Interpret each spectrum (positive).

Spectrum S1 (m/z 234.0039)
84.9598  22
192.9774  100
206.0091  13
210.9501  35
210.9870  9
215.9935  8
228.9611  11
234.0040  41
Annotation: Reads as inorganic or metal-containing ion. tR 35 s.

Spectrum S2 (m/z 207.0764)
85.0285  11 = C4H5O2+ (C6H6N2O lost)
91.0543  9 = C7H7+ (C3H4N2O3 lost)
92.0495  9 = C6H6N+ (C4H5NO3 lost)
94.0652  10 = C6H8N+ (C4H3NO3 lost)
106.0652  7 = C7H8N+ (C3H3NO3 lost)
117.0574  6
118.0652  4 = C8H8N+ (C2H3NO3 lost)
119.0604  23 = C7H7N2+ (C3H4O3 lost)
119.0855  4 = C9H11+ (CN2O3 lost)
120.0444  10 = C7H6NO+ (C3H5NO2 lost)
121.0760  12 = C7H9N2+ (C3H2O3 lost)
123.1169  4
129.0574  4
132.0445  8 = C8H6NO+ (C2H5NO2 lost)
134.0601  14 = C8H8NO+ (C2H3NO2 lost)
135.0553  10 = C7H7N2O+ (C3H4O2 lost)
146.0601  74 = C9H8NO+ (CH3NO2 lost)
147.0555  14 = C8H7N2O+ (C2H4O2 lost)
147.0793  3
160.0395  5 = C9H6NO2+ (CH5NO lost)
178.0499  6 = C9H8NO3+ (CH3N lost)
207.0767  100 = C10H11N2O3+ (precursor)
Annotation: Likely formula C10H10N2O3 ([M+H]+, ion C10H11N2O3+). tR 315 s.

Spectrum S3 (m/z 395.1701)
81.0701  5 = C6H9+
93.0699  5 = C7H9+
95.0493  5 = C6H7O+
95.0857  7 = C7H11+
97.0649  17 = C6H9O+
105.0700  4 = C8H9+
107.0856  6 = C8H11+
109.1012  5 = C8H13+
115.0754  100 = C6H11O2+
119.0858  5 = C9H11+
121.1013  4 = C9H13+
133.1012  5 = C10H13+
145.1013  6 = C11H13+
149.0235  100 = C8H5O3+
157.1015  4 = C12H13+
159.1163  4 = C12H15+
263.0915  38 = C14H15O5+ (C6H12O3 lost)
Annotation: Likely formula C20H26O8 ([M+H]+, ion C20H27O8+). tR 552 s.
Ranked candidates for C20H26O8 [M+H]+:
- 6-[2-(5-carboxypentoxycarbonyl)benzoyl]oxyhexanoic acid, O=C(O)CCCCCOC(=O)c1ccccc1C(=O)OCCCCCC(=O)O, p=0.11
- CC1(C)OCC(COC(=O)c2ccccc2C(=O)OCC2COC(C)(C)O2)O1, p=0.08
- other, p=0.81

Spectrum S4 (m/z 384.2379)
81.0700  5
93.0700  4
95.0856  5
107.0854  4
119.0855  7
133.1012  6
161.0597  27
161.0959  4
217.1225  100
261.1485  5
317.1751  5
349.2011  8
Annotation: Composition C20H34NO6+; not identified further. This scan alone may not settle the call. Some main peaks are unassigned, so the spectrum may be mixed. tR 553 s.

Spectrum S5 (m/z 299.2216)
81.0700  23 = C6H9+
83.0857  26 = C6H11+
85.1013  50 = C6H13+
93.0700  26 = C7H9+
95.0856  47 = C7H11+
97.0649  13 = C6H9O+
107.0856  23 = C8H11+ (C9H20O4 lost)
109.1013  25 = C8H13+ (C9H18O4 lost)
111.0806  18 = C7H11O+ (C10H20O3 lost)
113.0961  51 = C7H13O+ (C10H18O3 lost)
119.0856  25 = C9H11+ (C8H20O4 lost)
121.1012  17 = C9H13+ (C8H18O4 lost)
133.1011  19 = C10H13+ (C7H18O4 lost)
137.0961  25 = C9H13O+ (C8H18O3 lost)
139.0754  19 = C8H11O2+ (C9H20O2 lost)
147.1169  14 = C11H15+ (C6H16O4 lost)
151.1120  16 = C10H15O+ (C7H16O3 lost)
155.1067  22 = C9H15O2+ (C8H16O2 lost)
165.1275  22 = C11H17O+ (C6H14O3 lost)
249.1850  27 = C16H25O2+ (CH6O2 lost)
268.2637  100
282.2800  16
Annotation: Likely formula C17H30O4 ([M+H]+, ion C17H31O4+). tR 568 s.

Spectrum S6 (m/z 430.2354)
83.0493  18 = C5H7O+
86.0965  17 = C5H12N+
93.0700  18 = C7H9+
95.0492  41 = C6H7O+
95.0855  14 = C7H11+
97.0648  20 = C6H9O+
101.0153  22 = C5H6Cl+
105.0699  15 = C8H9+
111.0804  30 = C7H11O+
112.0757  25 = C6H10NO+
121.1011  19 = C9H13+
133.1011  19 = C10H13+
139.1117  54 = C9H15O+
156.1384  82 = C9H18NO+
161.0961  30 = C11H13O+
196.0887  16 = C11H15ClN+
197.0728  97 = C11H14ClO+
214.0994  23 = C11H17ClNO+
224.2010  88 = C14H26NO+
266.2115  43 = C16H28NO2+ (C6H9ClO3 lost)
352.2039  100 = C20H31ClNO2+ (C2H6O3 lost)
370.2146  34 = C20H33ClNO3+ (C2H4O2 lost)
Annotation: Likely formula C22H36ClNO5 ([M+H]+, ion C22H37ClNO5+). tR 588 s.

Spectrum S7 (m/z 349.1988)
81.0701  7 = C6H9+
93.0698  6 = C7H9+
95.0855  9 = C7H11+
105.0701  5 = C8H9+
107.0856  7 = C8H11+
109.1012  7 = C8H13+
119.0855  7 = C9H11+
121.1013  6 = C9H13+
123.0805  4 = C8H11O+
133.1012  7 = C10H13+
135.0805  5 = C9H11O+
135.1170  4 = C10H15+
145.1015  5 = C11H13+
147.1169  5 = C11H15+
159.1169  9 = C12H15+ (C6H15NaO5 lost)
161.1326  5 = C12H17+ (C6H13NaO5 lost)
191.1428  4 = C13H19O+ (C5H11NaO4 lost)
243.2103  7
303.2680  15
331.2263  5
331.2627  40
349.1984  100 = C18H30NaO5+ (precursor)
Annotation: Likely formula C18H30O5 ([M+Na]+, ion C18H30NaO5+). This ion alone may not settle the call. tR 606 s.

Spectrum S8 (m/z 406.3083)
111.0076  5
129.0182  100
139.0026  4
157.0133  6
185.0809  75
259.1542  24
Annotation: Small ions: 157.0133 C6H5O5+, 129.0182 C5H5O4+. Ranked ion formulas (unconfirmed): C21H45NO4P+ 0.39. tR 636 s.

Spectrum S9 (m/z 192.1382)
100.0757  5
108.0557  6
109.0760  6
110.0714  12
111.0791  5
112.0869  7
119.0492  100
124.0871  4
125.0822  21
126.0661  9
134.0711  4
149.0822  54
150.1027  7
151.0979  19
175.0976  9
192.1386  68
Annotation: Composition C12H18NO+; not identified further. tR 706 s.

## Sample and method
Source given for the study: environmental samples
MS platform: Q Exactive
Study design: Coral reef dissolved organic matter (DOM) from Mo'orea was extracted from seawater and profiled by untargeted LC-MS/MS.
Method: Q Exactive LC-MS/MS, PPL extract
Material: seawater DOM (PPL extract)
Setting: coral reef, Mo'orea
Title: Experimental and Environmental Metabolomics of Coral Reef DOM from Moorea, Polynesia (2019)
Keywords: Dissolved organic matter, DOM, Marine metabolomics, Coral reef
